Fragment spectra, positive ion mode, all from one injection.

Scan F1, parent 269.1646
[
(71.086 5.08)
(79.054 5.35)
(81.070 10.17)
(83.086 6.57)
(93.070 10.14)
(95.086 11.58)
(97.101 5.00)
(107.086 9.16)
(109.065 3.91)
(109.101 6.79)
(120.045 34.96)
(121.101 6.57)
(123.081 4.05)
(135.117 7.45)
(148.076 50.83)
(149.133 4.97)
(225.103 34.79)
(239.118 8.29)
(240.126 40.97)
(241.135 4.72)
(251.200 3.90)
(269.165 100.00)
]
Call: Fragments: 148.076 C9H10NO+, 120.045 C7H6NO+. C17H21N2O+; most likely C17H20N2O as [M+H]+. No structure assigned. Class: Benzene and substituted derivatives. Elutes at 12.7 min.
Structure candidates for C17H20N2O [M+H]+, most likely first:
1,3-diethyldiphenylurea, CCN(C(=O)N(CC)c1ccccc1)c1ccccc1: 0.11
[3-(ethylamino)phenyl]-[4-(ethylamino)phenyl]methanone, CCNc1ccc(C(=O)c2cccc(NCC)c2)cc1: 0.05
bis[4-(ethylamino)phenyl]methanone, CCNc1ccc(C(=O)c2ccc(NCC)cc2)cc1: 0.03
none of these: 0.81

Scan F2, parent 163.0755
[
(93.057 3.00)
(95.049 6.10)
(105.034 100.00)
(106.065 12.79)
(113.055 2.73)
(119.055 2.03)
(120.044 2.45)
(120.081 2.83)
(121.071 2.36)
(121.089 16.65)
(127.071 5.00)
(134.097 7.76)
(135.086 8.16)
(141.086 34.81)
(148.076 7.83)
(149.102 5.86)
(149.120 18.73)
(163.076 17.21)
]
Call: Fragment formulas: 105.034 C7H5O+, 95.049 C6H7O+. C10H11O2+; most likely C10H10O2 as [M+H]+. No structure assigned. Elutes at 12.7 min.
Structure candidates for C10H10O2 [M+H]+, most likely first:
Benzoylacetone, CC(=O)CC(=O)c1ccccc1: 0.30
Allyl benzoate, C=CCOC(=O)c1ccccc1: 0.15
1-ethyl-3-phenyl-2,4-dioxabicyclo[1.1.0]butane, CCC12OC1(c1ccccc1)O2: 0.15
none of these: 0.40

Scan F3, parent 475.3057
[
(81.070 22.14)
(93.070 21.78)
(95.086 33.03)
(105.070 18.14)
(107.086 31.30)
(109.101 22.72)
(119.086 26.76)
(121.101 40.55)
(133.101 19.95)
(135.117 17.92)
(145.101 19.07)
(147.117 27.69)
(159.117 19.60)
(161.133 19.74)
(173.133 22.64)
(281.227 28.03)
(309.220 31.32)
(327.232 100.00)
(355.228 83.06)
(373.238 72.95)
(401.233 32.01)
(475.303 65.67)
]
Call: Candidate ion formulas, none certain: C28H43O6+ 0.85. Under C28H43O6+: assigned ions: 373.238 C23H33O4+, 355.228 C23H31O3+, 327.232 C22H31O2+, 121.101 C9H13+. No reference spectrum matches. Elutes at 12.8 min.

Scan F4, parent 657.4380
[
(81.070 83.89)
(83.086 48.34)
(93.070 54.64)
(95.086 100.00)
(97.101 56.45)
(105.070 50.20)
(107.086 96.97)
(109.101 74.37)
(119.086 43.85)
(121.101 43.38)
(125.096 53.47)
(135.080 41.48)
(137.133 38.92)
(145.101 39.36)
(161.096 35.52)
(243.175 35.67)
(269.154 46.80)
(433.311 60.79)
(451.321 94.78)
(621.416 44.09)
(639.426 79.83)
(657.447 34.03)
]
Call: Precursor loses 2 H2O to 621.416. Candidate ion formulas, none certain: C39H61O8+ 0.86. If right, neutral C39H60O8, [M+H]+. Under C39H61O8+: fragments: 451.321 C30H43O3+, 107.086 C8H11+, 95.086 C7H11+. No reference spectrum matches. Elutes at 12.8 min.

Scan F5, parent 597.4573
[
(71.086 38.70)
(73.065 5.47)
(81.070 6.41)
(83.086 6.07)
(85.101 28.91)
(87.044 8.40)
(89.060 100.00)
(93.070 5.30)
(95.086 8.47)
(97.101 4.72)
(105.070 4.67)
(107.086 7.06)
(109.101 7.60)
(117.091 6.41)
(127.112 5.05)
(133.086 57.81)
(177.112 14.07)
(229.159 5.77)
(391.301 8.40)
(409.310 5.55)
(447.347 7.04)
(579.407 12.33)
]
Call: Assigned ions: 133.086 C6H13O3+, 89.060 C4H9O2+, 85.101 C6H13+, 71.086 C5H11+. C31H65O10+; most likely C31H64O10 as [M+H]+. No structure assigned. Class: Organooxygen compounds. Elutes at 13.2 min.
Structure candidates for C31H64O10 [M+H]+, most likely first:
CCCCCCCCCCCCCOCCOCCOCCOCCOCCOCCOCCOCCOCCO: 0.29
CC(C)CCCCCCCCCCOCCOCCOCCOCCOCCOCCOCCOCCOCCO: 0.05
none of these: 0.66

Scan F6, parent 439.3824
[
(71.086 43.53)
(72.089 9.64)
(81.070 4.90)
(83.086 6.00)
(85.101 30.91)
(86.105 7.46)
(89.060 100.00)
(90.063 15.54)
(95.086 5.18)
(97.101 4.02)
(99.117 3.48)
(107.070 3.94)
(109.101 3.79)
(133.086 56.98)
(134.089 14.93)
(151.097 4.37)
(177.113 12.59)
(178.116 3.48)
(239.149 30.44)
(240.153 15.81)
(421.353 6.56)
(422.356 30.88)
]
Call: Precursor loses NH3 to 422.356. C23H52NO6+; most likely C23H48O6 as [M+NH4]+. No structure assigned. Class: Organooxygen compounds. The selected precursor is its M+1 isotope peak. Elutes at 13.3 min.

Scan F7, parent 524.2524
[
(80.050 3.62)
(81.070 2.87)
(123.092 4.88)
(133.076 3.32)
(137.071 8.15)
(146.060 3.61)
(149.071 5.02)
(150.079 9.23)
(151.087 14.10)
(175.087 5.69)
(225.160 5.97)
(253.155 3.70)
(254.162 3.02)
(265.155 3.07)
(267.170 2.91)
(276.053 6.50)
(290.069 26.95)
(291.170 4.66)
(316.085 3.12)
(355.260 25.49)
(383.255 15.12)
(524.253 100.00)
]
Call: Small ions: 151.087 C8H11N2O+, 137.071 C7H9N2O+, 133.076 C8H9N2+, 123.092 C7H11N2+, 80.050 C5H6N+. No confident formula. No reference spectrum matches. Elutes at 13.5 min.

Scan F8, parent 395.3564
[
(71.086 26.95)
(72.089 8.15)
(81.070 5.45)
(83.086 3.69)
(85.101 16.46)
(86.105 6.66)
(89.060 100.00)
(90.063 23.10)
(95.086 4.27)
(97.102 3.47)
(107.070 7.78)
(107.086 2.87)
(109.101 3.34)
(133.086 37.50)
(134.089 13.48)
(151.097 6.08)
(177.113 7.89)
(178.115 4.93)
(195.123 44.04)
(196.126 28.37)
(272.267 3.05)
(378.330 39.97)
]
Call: Precursor loses NH3 to 378.330. C21H48NO5+; most likely C21H44O5 as [M+NH4]+. No structure assigned. The selected precursor is its M+1 isotope peak. Elutes at 13.7 min.

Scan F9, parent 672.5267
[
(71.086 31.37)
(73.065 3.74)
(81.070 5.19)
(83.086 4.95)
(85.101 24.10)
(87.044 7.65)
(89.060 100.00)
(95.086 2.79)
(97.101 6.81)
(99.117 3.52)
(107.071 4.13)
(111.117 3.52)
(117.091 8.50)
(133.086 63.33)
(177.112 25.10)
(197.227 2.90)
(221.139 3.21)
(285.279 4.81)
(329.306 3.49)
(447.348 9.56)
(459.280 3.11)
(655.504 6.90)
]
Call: Peaks explained: 177.112 C8H17O4+, 133.086 C6H13O3+, 117.091 C6H13O2+, 89.060 C4H9O2+, 85.101 C6H13+, 71.086 C5H11+. Tentatively CCCCCCCCCCCCCCOCCOCCOCCOCCOCCOCCOCCOCCOCCOCCO or a related isomer (C34H70O11, [M+NH4]+). Class: Organooxygen compounds. Elutes at 13.8 min.
Structure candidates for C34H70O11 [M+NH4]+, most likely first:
CCCCCCCCCCCCCCOCCOCCOCCOCCOCCOCCOCCOCCOCCOCCO: 0.57
none of these: 0.43

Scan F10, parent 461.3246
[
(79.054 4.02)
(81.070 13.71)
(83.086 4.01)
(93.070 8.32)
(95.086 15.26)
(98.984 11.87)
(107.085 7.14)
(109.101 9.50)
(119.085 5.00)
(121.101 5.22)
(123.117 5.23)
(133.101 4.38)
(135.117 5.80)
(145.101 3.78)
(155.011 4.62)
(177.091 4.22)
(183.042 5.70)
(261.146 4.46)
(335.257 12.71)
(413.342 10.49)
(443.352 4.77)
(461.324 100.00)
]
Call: Small ions: 109.101 C8H13+, 107.085 C8H11+, 95.086 C7H11+, 93.070 C7H9+, 81.070 C6H9+. No confident formula. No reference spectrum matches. Elutes at 14.0 min.

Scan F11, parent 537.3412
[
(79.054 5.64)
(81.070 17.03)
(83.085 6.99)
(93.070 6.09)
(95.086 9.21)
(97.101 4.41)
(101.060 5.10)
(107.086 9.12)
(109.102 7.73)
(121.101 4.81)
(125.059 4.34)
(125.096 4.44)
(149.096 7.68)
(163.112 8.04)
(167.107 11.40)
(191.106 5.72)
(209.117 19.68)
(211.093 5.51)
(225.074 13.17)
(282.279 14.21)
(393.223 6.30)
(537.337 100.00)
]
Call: Small ions: 163.112 C11H15O+, 109.102 C8H13+, 107.086 C8H11+, 95.086 C7H11+, 81.070 C6H9+. No confident formula. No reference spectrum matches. Elutes at 14.1 min.

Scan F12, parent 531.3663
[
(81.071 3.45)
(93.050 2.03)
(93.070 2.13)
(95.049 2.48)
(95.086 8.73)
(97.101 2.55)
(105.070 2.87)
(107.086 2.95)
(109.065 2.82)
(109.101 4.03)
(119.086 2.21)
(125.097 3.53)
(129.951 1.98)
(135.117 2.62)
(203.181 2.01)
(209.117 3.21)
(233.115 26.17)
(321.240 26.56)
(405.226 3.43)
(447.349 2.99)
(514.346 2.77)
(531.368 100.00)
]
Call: Small ions: 125.097 C8H13O+, 109.101 C8H13+, 107.086 C8H11+, 95.086 C7H11+, 81.071 C6H9+. No confident formula. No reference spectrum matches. Elutes at 14.1 min.

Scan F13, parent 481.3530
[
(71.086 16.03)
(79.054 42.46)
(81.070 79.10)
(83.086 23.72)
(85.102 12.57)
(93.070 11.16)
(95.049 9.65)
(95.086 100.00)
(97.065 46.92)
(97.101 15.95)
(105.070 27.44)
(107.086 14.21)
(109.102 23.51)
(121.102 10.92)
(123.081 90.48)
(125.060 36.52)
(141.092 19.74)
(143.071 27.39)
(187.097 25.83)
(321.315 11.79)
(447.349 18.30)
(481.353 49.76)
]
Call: Assigned ions: 123.081 C8H11O+, 95.086 C7H11+. Ion formula probably C28H49O6+. Possibly formed in the source. Elutes at 14.3 min.

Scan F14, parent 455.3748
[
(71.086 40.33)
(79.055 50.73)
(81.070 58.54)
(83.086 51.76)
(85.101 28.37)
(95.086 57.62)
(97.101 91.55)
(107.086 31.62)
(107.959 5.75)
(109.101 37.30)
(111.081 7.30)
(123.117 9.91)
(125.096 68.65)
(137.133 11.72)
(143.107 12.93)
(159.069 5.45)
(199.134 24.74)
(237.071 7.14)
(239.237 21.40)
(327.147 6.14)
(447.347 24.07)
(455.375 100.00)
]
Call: Candidate ion formulas, none certain: C27H51O5+ 0.52. If right, neutral C27H50O5, [M+H]+. Under C27H51O5+: fragments: 125.096 C8H13O+, 97.101 C7H13+, 81.070 C6H9+. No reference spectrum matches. Elutes at 14.6 min.

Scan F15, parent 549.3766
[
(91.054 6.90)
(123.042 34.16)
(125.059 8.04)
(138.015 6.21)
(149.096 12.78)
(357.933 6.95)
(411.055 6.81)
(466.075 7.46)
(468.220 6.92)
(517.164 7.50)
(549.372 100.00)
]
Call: Small ions: 91.054 C7H7+. Commonly read as 91.054 (benzyl or tropylium), though other structures fit. Candidate ion formulas, none certain: C30H54NaO7+ 0.09. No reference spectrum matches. Elutes at 15.0 min.

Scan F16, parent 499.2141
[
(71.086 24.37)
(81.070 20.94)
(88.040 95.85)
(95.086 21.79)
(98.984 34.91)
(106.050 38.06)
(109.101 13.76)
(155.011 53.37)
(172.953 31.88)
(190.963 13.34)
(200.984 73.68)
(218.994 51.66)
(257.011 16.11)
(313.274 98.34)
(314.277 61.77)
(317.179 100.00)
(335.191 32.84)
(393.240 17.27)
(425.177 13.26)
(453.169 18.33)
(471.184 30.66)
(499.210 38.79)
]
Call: Precursor loses C2H4 to 471.184. Small ions: 106.050 C3H8NO3+, 95.086 C7H11+, 88.040 C3H6NO2+, 81.070 C6H9+, 71.086 C5H11+. No confident formula. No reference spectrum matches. Elutes at 15.5 min.

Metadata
Sample origin: Solanum lycopersicum
Mass spectrometer: Q Exactive
Study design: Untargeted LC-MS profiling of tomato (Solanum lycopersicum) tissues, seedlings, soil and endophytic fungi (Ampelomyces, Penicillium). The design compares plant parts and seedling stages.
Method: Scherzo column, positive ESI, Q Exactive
Material: Skin
Extract: methanol-water (1:1)
Title: Tomato Endophyte Positive Mode
Repository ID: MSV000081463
